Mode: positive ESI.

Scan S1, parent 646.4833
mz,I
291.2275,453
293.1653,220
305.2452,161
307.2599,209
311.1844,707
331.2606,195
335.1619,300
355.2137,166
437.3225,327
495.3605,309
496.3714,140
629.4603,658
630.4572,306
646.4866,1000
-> Candidate ion formulas, none certain: C34H68N3O6S+ 0.21. RT 1796 s.

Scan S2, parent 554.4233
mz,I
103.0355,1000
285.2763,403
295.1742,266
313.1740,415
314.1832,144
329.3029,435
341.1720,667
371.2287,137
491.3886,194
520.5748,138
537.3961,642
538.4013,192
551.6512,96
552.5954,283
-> Mass differences fit NH3 to 537.3961. RT 1797 s.

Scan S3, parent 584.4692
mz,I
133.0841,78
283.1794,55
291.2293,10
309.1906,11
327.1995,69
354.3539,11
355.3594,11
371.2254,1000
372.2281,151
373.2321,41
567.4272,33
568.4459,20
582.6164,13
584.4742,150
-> Best ion formula, uncertain: C30H66NO9+. A better scan would help confirm this. RT 1800 s.
Assigned peaks: 133.0841 C6H13O3+; 327.1995 C14H31O8+; 371.2254 C16H35O9+; 584.4742 C30H66NO9+ (precursor)
Candidates for C30H62O9 [M+NH4]+, with the chance of each: CCCCCCCCCCCCCCOCCOCCOCCOCCOCCOCCOCCOCCO, p=24%; something else, p=76%

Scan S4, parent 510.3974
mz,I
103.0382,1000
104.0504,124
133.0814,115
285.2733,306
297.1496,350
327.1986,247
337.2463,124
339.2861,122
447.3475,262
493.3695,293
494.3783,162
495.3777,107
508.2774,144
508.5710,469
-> Mass differences fit NH3 to 493.3695. By mass alone: 103.0382 C4H7O3+. RT 1801 s.

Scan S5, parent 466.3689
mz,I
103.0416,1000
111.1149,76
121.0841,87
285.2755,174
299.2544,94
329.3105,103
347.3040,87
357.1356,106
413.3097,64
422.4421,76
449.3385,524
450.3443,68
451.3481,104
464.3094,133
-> Mass differences fit NH3 to 449.3385. By mass alone: 121.0841 C5H13O3+, 111.1149 C8H15+. Candidate ion formulas, none certain: C26H48N3O4+ 0.18. RT 1801 s.

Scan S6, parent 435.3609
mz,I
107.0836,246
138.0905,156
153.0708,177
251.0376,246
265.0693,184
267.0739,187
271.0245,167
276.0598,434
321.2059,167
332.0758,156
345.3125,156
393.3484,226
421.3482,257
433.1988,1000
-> Mass differences fit C2H2O to 393.3484. RT 1802 s.

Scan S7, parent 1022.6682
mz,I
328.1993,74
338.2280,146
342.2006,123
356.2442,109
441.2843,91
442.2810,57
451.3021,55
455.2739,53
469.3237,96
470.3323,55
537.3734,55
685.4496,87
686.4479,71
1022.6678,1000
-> Likely Surfactin B, CC(C)CCCCCCCCC1CC(=O)NC(CCC(=O)O)C(=O)NC(CC(C)C)C(=O)NC(CC(C)C)C(=O)NC(C(C)C)C(=O)NC(CC(=O)O)C(=O)NC(CC(C)C)C(=O)NC(CC(C)C)C(=O)O1 or a close isomer (C52H91N7O13, [M+H]+). Likely class: Peptidomimetics. RT 1804 s.
Candidates for C52H91N7O13 [M+H]+, with the chance of each: Surfactin B, CC(C)CCCCCCCCC1CC(=O)NC(CCC(=O)O)C(=O)NC(CC(C)C)C(=O)NC(CC(C)C)C(=O)NC(C(C)C)C(=O)NC(CC(=O)O)C(=O)NC(CC(C)C)C(=O)NC(CC(C)C)C(=O)O1, p=33%; Surfactin, CCCCCCCCCCCC1CC(=O)NC(CCC(=O)O)C(=O)NC(CC(C)C)C(=O)NC(CC(C)C)C(=O)NC(C(C)C)C(=O)NC(CC(=O)O)C(=O)NC(CC(C)C)C(=O)NC(CC(C)C)C(=O)O1, p=4%; something else, p=63%

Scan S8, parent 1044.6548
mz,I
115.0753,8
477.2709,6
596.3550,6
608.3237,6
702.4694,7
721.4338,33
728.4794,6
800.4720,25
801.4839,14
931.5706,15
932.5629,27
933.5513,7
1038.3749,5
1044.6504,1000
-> [M+Na]+ of C52H91N7O13; a weak lead is [Leu4]Surfactin, CC(C)CCCCCCCC1CC(=O)NC(CCC(=O)O)C(=O)NC(CC(C)C)C(=O)NC(CC(C)C)C(=O)NC(CC(C)C)C(=O)NC(CC(=O)O)C(=O)NC(CC(C)C)C(=O)NC(CC(C)C)C(=O)O1 or something close to it. Likely class: Peptidomimetics. RT 1811 s.
Assigned peaks: 115.0753 C6H11O2+; 1044.6504 C52H91N7NaO13+ (precursor)
Candidates for C52H91N7O13 [M+Na]+, with the chance of each: Surfactin B, CC(C)CCCCCCCCC1CC(=O)NC(CCC(=O)O)C(=O)NC(CC(C)C)C(=O)NC(CC(C)C)C(=O)NC(C(C)C)C(=O)NC(CC(=O)O)C(=O)NC(CC(C)C)C(=O)NC(CC(C)C)C(=O)O1, p=7%; Surfactin, CCCCCCCCCCCC1CC(=O)NC(CCC(=O)O)C(=O)NC(CC(C)C)C(=O)NC(CC(C)C)C(=O)NC(C(C)C)C(=O)NC(CC(=O)O)C(=O)NC(CC(C)C)C(=O)NC(CC(C)C)C(=O)O1, p=4%; [Leu4]Surfactin, CC(C)CCCCCCCC1CC(=O)NC(CCC(=O)O)C(=O)NC(CC(C)C)C(=O)NC(CC(C)C)C(=O)NC(CC(C)C)C(=O)NC(CC(=O)O)C(=O)NC(CC(C)C)C(=O)NC(CC(C)C)C(=O)O1, p=4%; something else, p=85%

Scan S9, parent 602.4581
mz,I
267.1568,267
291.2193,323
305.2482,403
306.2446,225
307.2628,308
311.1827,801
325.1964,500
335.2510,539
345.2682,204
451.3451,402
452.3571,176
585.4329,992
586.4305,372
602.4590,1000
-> Mass differences fit NH3 to 585.4329. RT 1813 s.

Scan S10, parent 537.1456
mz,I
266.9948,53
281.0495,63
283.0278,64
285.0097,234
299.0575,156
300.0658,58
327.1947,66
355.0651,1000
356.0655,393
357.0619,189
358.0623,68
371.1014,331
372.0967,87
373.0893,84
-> Reads as siloxane background ion. RT 1814 s.

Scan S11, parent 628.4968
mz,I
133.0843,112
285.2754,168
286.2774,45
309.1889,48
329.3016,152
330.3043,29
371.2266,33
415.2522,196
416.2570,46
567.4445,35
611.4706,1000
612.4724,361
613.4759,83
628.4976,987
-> Best ion formula, uncertain: C32H70NO10+. Likely class: Organooxygen compounds. RT 1815 s.
Assigned peaks: 133.0843 C6H13O3+; 285.2754 C18H37O2+; 309.1889 C14H29O7+; 329.3016 C20H41O3+; 415.2522 C18H39O10+; 611.4706 C32H67O10+ loss of NH3; 628.4976 C32H70NO10+ (precursor)

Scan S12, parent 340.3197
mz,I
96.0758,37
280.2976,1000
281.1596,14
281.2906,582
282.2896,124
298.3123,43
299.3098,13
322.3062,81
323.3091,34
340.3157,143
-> Best ion formula, uncertain: C21H42NO2+. RT 1818 s.
Assigned peaks: 280.2976 C19H38N+ loss of C2H4O2; 298.3123 C19H40NO+ loss of C2H2O; 322.3062 C21H40NO+ loss of H2O; 340.3157 C21H42NO2+ (precursor)
Candidates for C21H41NO2 [M+H]+, with the chance of each: 3-[[(Z)-octadec-9-enyl]amino]propanoic acid, CCCCCCCCC=CCCCCCCCCNCCC(=O)O, p=20%; something else, p=80%

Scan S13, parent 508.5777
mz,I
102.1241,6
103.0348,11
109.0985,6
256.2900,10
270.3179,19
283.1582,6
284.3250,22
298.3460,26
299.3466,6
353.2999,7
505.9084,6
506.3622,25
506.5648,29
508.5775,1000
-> Best ion formula, uncertain: C35H74N+. A better scan would help confirm this. RT 1818 s.

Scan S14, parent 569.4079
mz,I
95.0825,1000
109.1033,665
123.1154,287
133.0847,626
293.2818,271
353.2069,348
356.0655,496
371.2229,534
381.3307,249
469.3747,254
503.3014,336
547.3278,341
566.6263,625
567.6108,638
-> Unassigned. RT 1821 s.

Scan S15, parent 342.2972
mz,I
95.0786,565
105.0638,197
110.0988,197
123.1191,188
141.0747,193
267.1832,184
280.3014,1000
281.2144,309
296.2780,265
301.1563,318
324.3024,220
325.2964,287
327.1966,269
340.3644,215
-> By mass alone: 105.0638 C3H9N2O2+. RT 1828 s.

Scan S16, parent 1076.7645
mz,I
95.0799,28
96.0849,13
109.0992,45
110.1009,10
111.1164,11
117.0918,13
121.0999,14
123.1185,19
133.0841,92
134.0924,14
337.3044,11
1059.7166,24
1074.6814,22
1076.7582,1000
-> By mass alone: 111.1164 C8H15+. RT 1830 s.

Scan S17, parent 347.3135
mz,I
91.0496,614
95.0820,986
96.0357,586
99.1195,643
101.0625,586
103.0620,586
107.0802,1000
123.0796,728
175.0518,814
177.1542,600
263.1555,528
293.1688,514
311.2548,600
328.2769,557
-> Best ion formula, uncertain: C20H43O4+. A better scan would help confirm this. RT 1833 s.

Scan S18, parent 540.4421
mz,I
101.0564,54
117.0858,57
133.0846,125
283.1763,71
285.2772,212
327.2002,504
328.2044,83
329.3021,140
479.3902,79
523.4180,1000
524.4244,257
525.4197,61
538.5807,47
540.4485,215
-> [M+NH4]+ of C28H58O8; a weak lead is CCCCCCCCCCCCCCOCCOCCOCCOCCOCCOCCOCCO or something close to it. RT 1834 s.
Assigned peaks: 285.2772 C18H37O2+; 327.2002 C14H31O8+; 479.3902 C26H55O7+ loss of C2H7NO; 523.4180 C28H59O8+ loss of NH3; 540.4485 C28H62NO8+ (precursor)
Candidates for C28H58O8 [M+NH4]+, with the chance of each: CCCCCCCCCCCCCCOCCOCCOCCOCCOCCOCCOCCO, p=65%; something else, p=35%

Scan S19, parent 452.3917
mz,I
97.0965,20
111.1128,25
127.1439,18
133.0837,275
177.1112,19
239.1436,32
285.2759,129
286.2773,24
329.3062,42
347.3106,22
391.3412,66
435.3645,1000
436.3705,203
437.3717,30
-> [M+NH4]+ of C24H50O6; a weak lead is CCCCCCCCCCCCCCOCCOCCOCCOCCOCCO or something close to it. Likely class: Organooxygen compounds. RT 1835 s.
Assigned peaks: 391.3412 C22H47O5+ loss of C2H7NO; 435.3645 C24H51O6+ loss of NH3
Candidates for C24H50O6 [M+NH4]+, with the chance of each: CCCCCCCCCCCCCCOCCOCCOCCOCCOCCO, p=64%; something else, p=36%

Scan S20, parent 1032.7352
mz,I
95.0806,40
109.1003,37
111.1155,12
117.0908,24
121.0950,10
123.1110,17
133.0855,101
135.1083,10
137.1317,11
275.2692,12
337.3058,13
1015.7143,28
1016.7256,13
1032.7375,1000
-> By mass alone: 121.0950 C4H13N2O2+, 111.1155 C8H15+. RT 1836 s.

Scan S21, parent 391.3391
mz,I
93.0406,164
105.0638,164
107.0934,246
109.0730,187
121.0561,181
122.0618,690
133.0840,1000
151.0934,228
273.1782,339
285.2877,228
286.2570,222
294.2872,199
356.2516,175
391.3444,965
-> Best ion formula, uncertain: C22H47O5+. Another ion of the same compound would help confirm this. Much of the strong signal is not assigned to this ion. RT 1838 s.

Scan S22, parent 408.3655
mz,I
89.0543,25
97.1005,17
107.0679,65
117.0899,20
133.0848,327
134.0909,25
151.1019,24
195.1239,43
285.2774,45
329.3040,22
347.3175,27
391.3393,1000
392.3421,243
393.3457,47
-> [M+NH4]+ of C22H46O5; a weak lead is 2-[2-[2-(2-tetradecoxyethoxy)ethoxy]ethoxy]ethanol, CCCCCCCCCCCCCCOCCOCCOCCOCCO or something close to it. Likely class: Organooxygen compounds. RT 1838 s.
Assigned peaks: 107.0679 C4H11O3+; 391.3393 C22H47O5+ loss of NH3
Candidates for C22H46O5 [M+NH4]+, with the chance of each: 2-[2-[2-(2-tetradecoxyethoxy)ethoxy]ethoxy]ethanol, CCCCCCCCCCCCCCOCCOCCOCCOCCO, p=61%; something else, p=39%

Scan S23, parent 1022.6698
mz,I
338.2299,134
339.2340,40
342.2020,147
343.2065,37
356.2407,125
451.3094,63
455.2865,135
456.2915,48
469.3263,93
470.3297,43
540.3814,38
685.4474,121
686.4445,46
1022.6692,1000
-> [M+H]+ of C52H91N7O13; a weak lead is Surfactin B, CC(C)CCCCCCCCC1CC(=O)NC(CCC(=O)O)C(=O)NC(CC(C)C)C(=O)NC(CC(C)C)C(=O)NC(C(C)C)C(=O)NC(CC(=O)O)C(=O)NC(CC(C)C)C(=O)NC(CC(C)C)C(=O)O1 or something close to it. Likely class: Peptidomimetics. RT 1850 s.
Candidates for C52H91N7O13 [M+H]+, with the chance of each: Surfactin B, CC(C)CCCCCCCCC1CC(=O)NC(CCC(=O)O)C(=O)NC(CC(C)C)C(=O)NC(CC(C)C)C(=O)NC(C(C)C)C(=O)NC(CC(=O)O)C(=O)NC(CC(C)C)C(=O)NC(CC(C)C)C(=O)O1, p=60%; Surfactin, CCCCCCCCCCCC1CC(=O)NC(CCC(=O)O)C(=O)NC(CC(C)C)C(=O)NC(CC(C)C)C(=O)NC(C(C)C)C(=O)NC(CC(=O)O)C(=O)NC(CC(C)C)C(=O)NC(CC(C)C)C(=O)O1, p=7%; something else, p=33%

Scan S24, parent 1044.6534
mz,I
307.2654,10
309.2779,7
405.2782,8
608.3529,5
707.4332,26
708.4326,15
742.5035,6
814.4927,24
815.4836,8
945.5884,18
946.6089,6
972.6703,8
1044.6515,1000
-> Ion C52H91N7NaO13+, likely [M+Na]+ of C52H91N7O13; structure open. Likely class: Peptidomimetics. RT 1851 s.
Assigned peaks: 307.2654 C14H35N4O3+; 1044.6515 C52H91N7NaO13+ (precursor)
Candidates for C52H91N7O13 [M+Na]+, with the chance of each: COC(=O)CC1NC(=O)C(C(C)C)NC(=O)C(CC(C)C)NC(=O)C(CC(C)C)NC(=O)C(CCC(=O)O)NC(=O)CC(CCCCCCCCC(C)C)OC(=O)C(C(C)C)NC(=O)C(CC(C)C)NC1=O, p=10%; CC(C)CCCCCCCCCC1CC(=O)NC(CCC(=O)O)C(=O)NC(CC(C)C)C(=O)NC(CC(C)C)C(=O)NC(C(C)C)C(=O)NC(CC(=O)O)C(=O)NC(CC(C)C)C(=O)NC(C(C)C)C(=O)O1, p=8%; COC(=O)CCC1NC(=O)CC(CCCCCCCC(C)C)OC(=O)C(C(C)C)NC(=O)C(CC(C)C)NC(=O)C(CC(=O)OC)NC(=O)C(C(C)C)NC(=O)C(CC(C)C)NC(=O)C(CC(C)C)NC1=O, p=4%; CCC(C)C1NC(=O)C(CC(C)C)NC(=O)C(CC(=O)O)NC(=O)C(C(C)C)NC(=O)C(CC(C)C)NC(=O)C(CC(C)C)NC(=O)C(CCC(=O)O)NC(=O)CC(CCCCCCCCC(C)C)OC1=O, p=3%; something else, p=75%

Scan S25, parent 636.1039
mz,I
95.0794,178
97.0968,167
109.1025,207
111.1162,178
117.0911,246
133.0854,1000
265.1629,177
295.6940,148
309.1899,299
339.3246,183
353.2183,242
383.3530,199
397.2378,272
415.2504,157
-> By mass alone: 111.1162 C8H15+, 109.1025 C8H13+. RT 1857 s.

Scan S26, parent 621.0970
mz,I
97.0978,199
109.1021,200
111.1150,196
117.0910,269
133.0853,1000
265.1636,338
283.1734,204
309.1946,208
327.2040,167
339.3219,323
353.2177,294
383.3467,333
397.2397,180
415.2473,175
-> By mass alone: 111.1150 C8H15+, 109.1021 C8H13+. RT 1861 s.

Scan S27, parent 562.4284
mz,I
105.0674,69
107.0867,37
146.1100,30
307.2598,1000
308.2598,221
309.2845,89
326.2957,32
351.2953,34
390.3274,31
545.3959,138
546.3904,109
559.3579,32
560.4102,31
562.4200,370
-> Best ion formula, uncertain: C30H60NO8+. A better scan would help confirm this. RT 1870 s.
Assigned peaks: 307.2598 C20H35O2+; 308.2598 C19H34NO2+; 545.3959 C30H57O8+ loss of NH3

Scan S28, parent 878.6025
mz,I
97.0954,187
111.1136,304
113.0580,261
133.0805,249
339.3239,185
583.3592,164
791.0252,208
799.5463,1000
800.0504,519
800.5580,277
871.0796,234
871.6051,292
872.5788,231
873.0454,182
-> Mass differences fit C6H6 to 800.5580. RT 1871 s.

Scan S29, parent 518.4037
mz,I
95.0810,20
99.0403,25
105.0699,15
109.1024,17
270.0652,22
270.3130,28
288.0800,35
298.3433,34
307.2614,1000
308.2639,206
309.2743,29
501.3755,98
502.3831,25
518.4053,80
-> Ion C28H56NO7+, likely [M+NH4]+ of C28H52O7; structure open. Much of the strong signal is not assigned to this ion. RT 1881 s.

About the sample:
Species: Bacteria (unidentified marine isolate)
Acquired on: micrOTOF-Q II
Preparation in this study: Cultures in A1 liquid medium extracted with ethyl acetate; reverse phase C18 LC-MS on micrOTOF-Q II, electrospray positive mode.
Study design: Marine bacteria isolates were grown in A1 liquid medium and extracted with ethyl acetate for molecular networking. Isolates are annotated with insecticidal and cytotoxic activity and origin.
Extract: ethyl acetate
Insecticidal activity class: C
Medium: A1 liquid medium
Material: bacterial culture extract
Method: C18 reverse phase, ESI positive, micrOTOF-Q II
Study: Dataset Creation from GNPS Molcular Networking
Tags: Marine, Bacteria
Accession: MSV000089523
